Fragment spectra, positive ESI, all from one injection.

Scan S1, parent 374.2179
{"mz": [74.0965,97.0651,99.0444,101.0601,109.0651,111.0807,113.0600,123.0806,169.0859,297.1703], "y": [94,49,30,22,46,43,58,30,100,21], "annotation": ["","C6H9O+","C5H7O2+","C5H9O2+","C7H9O+","C7H11O+","C6H9O2+","C8H11O+","C9H13O3+","C16H25O5+ (loss of C2H7NO2)"]}
Interpretation: Best ion formula, uncertain: C18H32NO7+. Estimated probability 0.80. Eluted at 5.0 min.

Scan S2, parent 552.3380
{"mz": [74.0966,89.0599,93.0702,97.0652,121.0650,130.1591,133.0858,165.0910,177.1121,209.1171], "y": [18,86,17,16,100,18,59,52,20,16], "annotation": ["","C4H9O2+","C7H9+","C6H9O+","C8H9O+","","C6H13O3+","C10H13O2+","C8H17O4+","C12H17O3+"]}
Interpretation: [M+NH4]+ of C26H46O11, probably OCCOCCOCCOCCOCCOCCOCCOCCOCCOCCOc1ccccc1. Estimated probability 0.72. Eluted at 5.1 min.
Structure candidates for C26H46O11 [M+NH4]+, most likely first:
OCCOCCOCCOCCOCCOCCOCCOCCOCCOCCOc1ccccc1, p=72%
none of these, p=28%

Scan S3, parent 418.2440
{"mz": [69.0335,74.0965,97.0651,99.0443,101.0600,105.0702,115.0756,123.0805,130.1591,157.0860], "y": [32,90,94,100,31,73,36,42,39,36], "annotation": ["C4H5O+","","C6H9O+","C5H7O2+","C5H9O2+","C8H9+","C6H11O2+","C8H11O+","","C8H13O3+"]}
Interpretation: Best ion formula, uncertain: C20H36NO8+. Estimated probability 0.80. Eluted at 5.4 min.

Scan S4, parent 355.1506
{"mz": [67.0543,73.0285,95.0494,112.0760,113.0600,130.0863,157.0860,174.1124,182.0447,355.1495], "y": [18,38,7,13,11,14,100,26,98,10], "annotation": ["C5H7+","C3H5O2+","C6H7O+","","C6H9O2+","","C8H13O3+ (loss of C11H11NaO2)","","","precursor"]}
Interpretation: Best ion formula, uncertain: C19H24NaO5+. This ion alone may not settle the call. Estimated probability 0.59. Eluted at 4.7 min.

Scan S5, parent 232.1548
{"mz": [87.0442,95.0858,97.0651,99.0443,101.0601,105.9633,137.0960,149.9528,167.9633,173.0960], "y": [14,15,100,23,13,34,9,25,24,9], "annotation": ["C4H7O2+ (loss of C7H15NO2)","C7H11+ (loss of C4H11NO4)","C6H9O+ (loss of C5H13NO3)","C5H7O2+ (loss of C6H15NO2)","C5H9O2+ (loss of C6H13NO2)","","C9H13O+ (loss of C2H9NO3)","","",""]}
Interpretation: Ion C11H22NO4+, likely [M+NH4]+ of C11H18O4; structure open. Estimated probability 0.82. Eluted at 4.7 min.

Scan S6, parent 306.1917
{"mz": [69.0699,71.0492,97.0651,99.0442,101.0601,111.0807,113.0599,145.0050,182.9022,201.0675], "y": [15,9,32,12,12,21,100,11,33,40], "annotation": ["C5H9+","C4H7O+","C6H9O+","C5H7O2+","C5H9O2+","C7H11O+ (loss of C7H17NO5)","C6H9O2+ (loss of C8H19NO4)","","",""]}
Interpretation: Ion C14H28NO6+, likely [M+NH4]+ of C14H24O6; structure open. Estimated probability 0.80. Eluted at 4.9 min.

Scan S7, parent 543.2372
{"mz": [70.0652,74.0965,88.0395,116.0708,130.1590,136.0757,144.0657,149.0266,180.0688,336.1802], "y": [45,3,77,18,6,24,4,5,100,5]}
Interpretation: Fragments with one fitting formula: 130.1590 C8H20N+, 116.0708 C5H10NO2+, 88.0395 C3H6NO2+, 70.0652 C4H8N+. Candidate ion formulas, none certain: C25H39N2O9S+, score 0.22. Eluted at 5.1 min.

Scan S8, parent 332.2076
{"mz": [74.0965,97.0651,101.0601,109.0651,113.0600,115.0756,167.1065,169.0860,297.1698,332.2082], "y": [73,100,51,52,72,63,48,71,45,54], "annotation": ["","C6H9O+","C5H9O2+","C7H9O+","C6H9O2+","C6H11O2+","C10H15O2+ (loss of C6H15NO4)","C9H13O3+ (loss of C7H17NO3)","C16H25O5+ (loss of H2O + NH3)","precursor"]}
Interpretation: Best ion formula, uncertain: C16H30NO6+. Estimated probability 0.79. Eluted at 4.7 min.

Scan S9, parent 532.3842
{"mz": [57.0701,74.0965,89.0599,121.0648,130.1590,133.0859,233.1900,277.2166,403.2330,515.3572], "y": [48,31,100,34,40,68,28,37,28,38], "annotation": ["C4H9+","","","C8H9O+","","","C16H25O+","C18H29O2+","C20H35O8+ (loss of C8H19N)","C28H51O8+ (loss of NH3)"]}
Interpretation: Best ion formula, uncertain: C28H54NO8+. Estimated probability 0.83. Eluted at 5.0 min.

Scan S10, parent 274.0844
{"mz": [99.0808,113.0597,131.0490,131.0855,144.0570,159.0803,166.9951,182.9896,251.0896,257.0574], "y": [12,9,10,26,9,100,10,8,9,35], "annotation": ["C6H11O+ (loss of C5H6NO4P)","C6H9O2+ (loss of C5H8NO3P)","C9H7O+ (loss of C2H10NO4P)","C10H11+ (loss of CH6NO5P)","","","","","","C11H14O5P+ (loss of NH3)"]}
Interpretation: Best ion formula, uncertain: C11H17NO5P+. Estimated probability 0.65. Eluted at 5.3 min.

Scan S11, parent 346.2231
{"mz": [74.0965,97.0651,99.0443,101.0600,111.0807,113.0599,123.0805,169.0859,329.1592,346.2235], "y": [100,40,37,20,19,20,27,14,14,16], "annotation": ["","C6H9O+","C5H7O2+","C5H9O2+","C7H11O+","C6H9O2+","C8H11O+","C9H13O3+ (loss of C8H19NO3)","","precursor"]}
Interpretation: Best ion formula, uncertain: C17H32NO6+. This scan alone may not settle the call. Estimated probability 0.78. Eluted at 4.8 min.

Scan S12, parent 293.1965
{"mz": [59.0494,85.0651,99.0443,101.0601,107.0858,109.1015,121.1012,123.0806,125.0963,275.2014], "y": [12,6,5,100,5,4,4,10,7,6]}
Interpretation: Candidate ion formulas, none certain: C14H29O6+, score 0.52. Top candidate: [M+H]+ of C14H28O6. Assuming C14H29O6+: main product ions: 125.0963 C8H13O+, 123.0806 C8H11O+, 121.1012 C9H13+, 109.1015 C8H13+, 107.0858 C8H11+, 101.0601 C5H9O2+, 99.0443 C5H7O2+, 85.0651 C5H9O+, 59.0494 C3H7O+. Eluted at 4.8 min.

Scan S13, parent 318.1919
{"mz": [97.0651,99.0443,101.0600,115.0755,157.0860,257.1523,270.1361,272.1395,300.1342,301.1396], "y": [75,100,46,38,68,53,37,44,43,40], "annotation": ["C6H9O+","C5H7O2+","C5H9O2+","C6H11O2+","C8H13O3+ (loss of C7H15NO3)","","","","",""]}
Interpretation: The ion is C15H28NO6+. This scan alone may not settle the call. Estimated probability 0.95. Eluted at 5.2 min.

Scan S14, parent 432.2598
{"mz": [74.0965,97.0652,99.0443,101.0601,109.0651,111.0807,113.0599,123.0805,130.1590,169.0859], "y": [100,45,24,19,26,31,21,34,53,32], "annotation": ["","C6H9O+","C5H7O2+","C5H9O2+","C7H9O+","C7H11O+","C6H9O2+","C8H11O+","","C9H13O3+"]}
Interpretation: Best ion formula, uncertain: C21H38NO8+. Estimated probability 0.89. Eluted at 4.8 min.

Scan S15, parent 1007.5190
{"mz": [84.0809,120.0807,150.0914,215.1180,243.1131,308.1301,776.4252,794.4194,989.5266,1007.5223], "y": [22,19,50,21,15,16,29,15,100,82], "annotation": ["C5H10N+","C8H10N+","C9H12NO+","C13H15N2O+","C14H15N2O2+","","","","","precursor"]}
Interpretation: Best ion formula, uncertain: C49H71N10O13+. Estimated probability 0.82. Eluted at 4.7 min.

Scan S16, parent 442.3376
{"mz": [57.0337,59.0493,74.0964,99.0806,115.0756,117.0912,130.1590,175.1327,233.1748,425.3100], "y": [8,100,7,2,3,47,7,19,6,8], "annotation": ["C3H5O+","C3H7O+","","","","C6H13O2+","","C9H19O3+","C12H25O4+","C21H45O8+ (loss of NH3)"]}
Interpretation: [M+NH4]+ of C21H44O8, probably PPG (7), CC(O)COC(C)COC(C)COC(C)COC(C)COC(C)COC(C)CO. Likely class: Organooxygen compounds. Estimated probability 0.86. Eluted at 5.2 min.
Structure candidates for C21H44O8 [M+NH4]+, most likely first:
PPG (7), CC(O)COC(C)COC(C)COC(C)COC(C)COC(C)COC(C)CO, p=86%
CC(O)COCC(C)OCC(C)OCC(C)OCC(C)OCC(C)OCC(C)O, p=3%
none of these, p=11%

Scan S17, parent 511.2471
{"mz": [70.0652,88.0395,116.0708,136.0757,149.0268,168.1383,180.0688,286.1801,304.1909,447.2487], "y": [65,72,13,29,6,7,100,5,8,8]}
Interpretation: Fragments with one fitting formula: 116.0708 C5H10NO2+, 88.0395 C3H6NO2+, 70.0652 C4H8N+. Candidate ion formulas, none certain: C25H39N2O7S+, score 0.27; C28H35N2O7+, score 0.08. Eluted at 5.4 min.

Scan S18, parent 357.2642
{"mz": [74.0965,81.0700,95.0857,107.0858,121.1013,123.1169,167.1066,189.1636,321.2427,339.2536], "y": [71,66,55,51,71,92,59,64,77,100], "annotation": ["","C6H9+","C7H11+","C8H11+","C9H13+","C9H15+","C10H15O2+ (loss of C10H22O3)","C14H21+ (loss of C6H16O5)","C20H33O3+ (loss of 2 H2O)","C20H35O4+ (loss of H2O)"]}
Interpretation: Ion C20H37O5+, likely [M+H]+ of C20H36O5; structure open. Estimated probability 0.82. Eluted at 5.4 min.

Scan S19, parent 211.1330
{"mz": [83.0492,85.0649,107.0858,109.0650,128.9508,135.0803,147.1168,151.1117,175.1116,193.1220], "y": [36,29,23,59,21,100,17,58,22,40], "annotation": ["C5H7O+ (loss of C7H12O2)","C5H9O+ (loss of C7H10O2)","C8H11+ (loss of C4H8O3)","C7H9O+ (loss of C5H10O2)","","C9H11O+ (loss of C3H8O2)","C11H15+ (loss of CH2O2 + H2O)","C10H15O+ (loss of C2H4O2)","C12H15O+ (loss of 2 H2O)","C12H17O2+ (loss of H2O)"]}
Interpretation: Ion C12H19O3+, likely [M+H]+ of C12H18O3; structure open. Estimated probability 0.78. Eluted at 5.0 min.

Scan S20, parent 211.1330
{"mz": [72.0808,107.0859,123.0805,128.9507,146.9614,147.1169,151.1118,175.1118,193.1221,211.1321], "y": [27,15,15,18,14,32,100,15,32,19], "annotation": ["","C8H11+ (loss of C4H8O3)","C8H11O+ (loss of C4H8O2)","","","C11H15+ (loss of CH2O2 + H2O)","C10H15O+ (loss of C2H4O2)","C12H15O+ (loss of 2 H2O)","C12H17O2+ (loss of H2O)","precursor"]}
Interpretation: Ion C12H19O3+, likely [M+H]+ of C12H18O3; structure open. Estimated probability 0.83. Eluted at 5.3 min.

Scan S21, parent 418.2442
{"mz": [74.0965,97.0651,99.0443,109.0651,111.0807,115.0754,123.0806,130.1590,139.0753,169.0858], "y": [100,57,34,34,29,24,45,62,25,40], "annotation": ["","C6H9O+","C5H7O2+","C7H9O+","C7H11O+","C6H11O2+","C8H11O+","","C8H11O2+","C9H13O3+"]}
Interpretation: Best ion formula, uncertain: C20H36NO8+. Estimated probability 0.80. Eluted at 4.7 min.

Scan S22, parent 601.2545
{"mz": [70.0652,88.0395,116.0706,128.1433,130.1596,158.1542,180.0688,181.0605,186.1487,583.2438], "y": [32,68,11,7,6,8,100,14,14,7], "annotation": ["C4H8N+","C3H6NO2+","C5H10NO2+","C8H18N+","C8H20N+","C9H20NO+","C6H14NO3S+","C8H9N2O3+","C10H20NO2+","C26H39N4O9S+ (loss of H2O)"]}
Interpretation: Best ion formula, uncertain: C26H41N4O10S+. Estimated probability 0.68. Eluted at 5.4 min.

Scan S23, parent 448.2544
{"mz": [74.0965,97.0652,99.0444,101.0600,109.0651,113.0600,115.0756,123.0804,130.1591,169.0859], "y": [100,19,13,8,8,8,8,11,9,6], "annotation": ["C4H12N+","C6H9O+","C5H7O2+","C5H9O2+","C7H9O+","C6H9O2+","C6H11O2+","C8H11O+","C8H20N+","C9H13O3+"]}
Interpretation: Best ion formula, uncertain: C21H38NO9+. This ion alone may not settle the call. Estimated probability 0.86. Eluted at 5.1 min.

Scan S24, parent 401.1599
{"mz": [69.0335,74.0965,83.0493,85.0286,105.0702,111.0443,119.0493,121.0648,129.0546,147.0653], "y": [24,7,7,6,100,7,72,12,10,10], "annotation": ["C4H5O+","","C5H7O+","C4H5O2+","C8H9+","C6H7O2+","C8H7O+","C8H9O+","C6H9O3+","C6H11O4+"]}
Interpretation: Ion C22H25O7+, likely [M+H]+ of C22H24O7; structure open. Estimated probability 0.82. Eluted at 5.5 min.
Structure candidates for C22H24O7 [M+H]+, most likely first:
Cc1ccc(C(=O)OC2OC3COC(c4ccc(C)cc4)OC3C(O)C2O)cc1, p=7%
Cc1ccc(C2OC3COC(c4ccc(C=O)cc4)OC3C(C(O)CO)O2)cc1 (in silico), p=6%
none of these, p=87%

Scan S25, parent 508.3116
{"mz": [74.0965,89.0599,97.0651,99.0443,101.0602,121.0651,123.0805,130.1591,133.0860,165.0911], "y": [100,63,70,49,28,92,43,54,48,51], "annotation": ["","C4H9O2+","C6H9O+","C5H7O2+","C5H9O2+","C8H9O+","C8H11O+","","C6H13O3+","C10H13O2+"]}
Interpretation: Best ion formula, uncertain: C24H46NO10+. Estimated probability 0.83. Eluted at 5.1 min.

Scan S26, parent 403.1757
{"mz": [69.0335,74.0965,93.0702,97.0652,105.0702,115.0754,116.0531,121.0649,123.0808,137.0596], "y": [6,21,15,8,100,11,12,60,7,6], "annotation": ["C4H5O+","","C7H9+","C6H9O+","C8H9+","C6H11O2+","","C8H9O+","C8H11O+","C8H9O2+"]}
Interpretation: Ion C22H27O7+, likely [M+H]+ of C22H26O7; structure open. Estimated probability 0.84. Eluted at 4.9 min.

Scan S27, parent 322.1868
{"mz": [55.0545,57.0338,69.0335,83.0493,85.0650,95.0858,99.0444,111.0807,113.0600,199.1690], "y": [49,93,43,30,38,39,77,100,44,87], "annotation": ["C4H7+","C3H5O+","C4H5O+","C5H7O+","C5H9O+","C7H11+","C5H7O2+","C7H11O+","C6H9O2+","C12H23O2+ (loss of C2H5NO5)"]}
Interpretation: Ion C14H28NO7+, likely [M+NH4]+ of C14H24O7; structure open. Estimated probability 0.79. Eluted at 5.4 min.

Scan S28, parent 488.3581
{"mz": [57.0701,74.0965,89.0599,121.0649,130.1590,133.0859,165.0909,277.2159,359.2065,471.3308], "y": [56,100,100,41,94,62,45,32,64,61], "annotation": ["C4H9+","","","C8H9O+","","","C10H13O2+","","C18H31O7+ (loss of C8H19N)","C26H47O7+ (loss of NH3)"]}
Interpretation: Best ion formula, uncertain: C26H50NO7+. Estimated probability 0.90. Eluted at 5.0 min.

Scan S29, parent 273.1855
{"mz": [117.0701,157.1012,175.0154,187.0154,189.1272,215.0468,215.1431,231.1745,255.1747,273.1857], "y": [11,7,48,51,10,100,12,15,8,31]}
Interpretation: The ion is C18H25O2+. Much of the strong signal is not assigned to this ion. Eluted at 5.4 min.

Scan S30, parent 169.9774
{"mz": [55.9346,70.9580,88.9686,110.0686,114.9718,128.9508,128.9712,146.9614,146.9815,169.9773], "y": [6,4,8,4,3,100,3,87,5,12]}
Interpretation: Likely inorganic or metal-containing ion. Estimated probability 0.80. Eluted at 5.5 min.

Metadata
Organism listed for the study: Cyanobacteria
Mass spectrometer: Q Exactive
Preparation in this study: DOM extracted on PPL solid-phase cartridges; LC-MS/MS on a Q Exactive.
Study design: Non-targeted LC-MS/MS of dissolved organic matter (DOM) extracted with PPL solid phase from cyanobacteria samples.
Material: dissolved organic matter PPL extract
Extract: PPL solid phase extraction
Title: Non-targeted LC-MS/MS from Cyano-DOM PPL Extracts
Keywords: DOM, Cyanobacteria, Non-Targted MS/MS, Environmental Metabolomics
